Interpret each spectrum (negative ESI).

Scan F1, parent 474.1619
Dominant (30-100%): 59.0138 [C2H3O2-] 169.0141 [C7H5O5-] 125.0243 [C6H5O3-] 139.0401 [C7H7O3-] 101.0245 [C4H5O3-] 71.0138 [C3H3O2-] 271.0457 [C11H11O8-] 431.1559 [C19H27O11-] 89.0245 [C3H5O3-] 211.0249 [C9H7O6-] 85.0295 [C4H5O2-]. Intermediate (10-30%): 161.0458 [C6H9O5-] 113.0249 [C5H5O3-] 123.0090 73.0295 [C3H5O2-] 168.0067 [C7H4O5-•] 97.0293 [C5H5O2-] 269.1028 [C13H17O6-] 323.1347 [C13H23O9-] 151.0403 [C8H7O3-] 119.0354 [C4H7O4-] 61.9881 180.0422 [C9H8O4-•] 137.0247 [C7H5O3-] 103.0403 [C4H7O3-] 415.1253 [C18H23O11-] 139.0036 151.0042.
Assignment: Ion formula probably C20H28NO12-. Collision energy 27.5.

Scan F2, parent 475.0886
Dominant (30-100%): 299.0561 [C16H11O6-]. Intermediate (10-30%): 113.0246 [C5H5O3-] 59.0138 [C2H3O2-]. Minor (0-10%): 71.0139 [C3H3O2-] 85.0296 [C4H5O2-] 300.0599 243.0662 [C14H11O4-] 227.0352 [C13H7O4-] 255.0302 241.0506 240.0436 93.0346 99.0088 175.0250 284.0330 95.0138 123.0452 281.0449 271.0619 121.0297 75.0087 87.0086 256.0374 179.0349 149.0244 89.0244 117.0192 201.0555.
Assignment: Tentatively COc1ccc(-c2cc(=O)c3c(O)cc(O)cc3o2)cc1OC1OC(C(=O)O)C(O)C(O)C1O or a related isomer (C22H20O12, [M-H]-). Class: Flavonoids. Collision energy 27.5.

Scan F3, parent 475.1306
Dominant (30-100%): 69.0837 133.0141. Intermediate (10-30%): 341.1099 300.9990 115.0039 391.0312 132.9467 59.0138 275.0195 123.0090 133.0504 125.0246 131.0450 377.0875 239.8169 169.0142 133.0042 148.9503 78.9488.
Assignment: Ion formula probably C16H27O16-. Much of the strong signal is not assigned to this ion. Collision energy 27.5.

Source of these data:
Species named by the depositors: Callistemon rigidus
Instrument: Q Exactive
Title: Reference metabolome of Callistemon rigidus, several tissues, redundant spectra removed
